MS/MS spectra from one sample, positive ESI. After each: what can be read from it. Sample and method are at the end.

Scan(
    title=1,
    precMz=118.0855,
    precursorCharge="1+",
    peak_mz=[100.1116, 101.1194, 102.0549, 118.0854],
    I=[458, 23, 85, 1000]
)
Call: Tentative composition C5H12NO2+. Observed at 10.3 min.

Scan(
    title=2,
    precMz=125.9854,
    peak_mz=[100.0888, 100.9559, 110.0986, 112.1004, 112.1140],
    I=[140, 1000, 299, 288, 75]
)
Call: Reads as inorganic or metal-containing ion. Observed at 9.8 min.

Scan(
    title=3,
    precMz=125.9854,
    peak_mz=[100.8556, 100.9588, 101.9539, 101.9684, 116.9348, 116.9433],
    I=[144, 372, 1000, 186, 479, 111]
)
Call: Reads as inorganic or metal-containing ion. This scan alone may not settle the call. Observed at 9.7 min.

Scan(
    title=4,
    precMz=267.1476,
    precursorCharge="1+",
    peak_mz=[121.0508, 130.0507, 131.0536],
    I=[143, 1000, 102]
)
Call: Tentative formulas, best first: C17H19N2O+ (score 0.52, explains 73%). If right, neutral C17H18N2O, [M+H]+. Observed at 3.0 min.

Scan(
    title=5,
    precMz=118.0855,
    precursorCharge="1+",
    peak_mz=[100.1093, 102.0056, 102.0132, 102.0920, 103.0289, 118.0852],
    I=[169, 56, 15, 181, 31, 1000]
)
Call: Tentative composition C5H12NO2+. This scan alone may not settle the call. Observed at 10.5 min.

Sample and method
Species named by the depositors: Environmental
MS platform: Agilent 6545 LC/Q-TOF
Material: ex vivo human gut microbiome community
Treatment: mycophenolate mofetil
Dataset: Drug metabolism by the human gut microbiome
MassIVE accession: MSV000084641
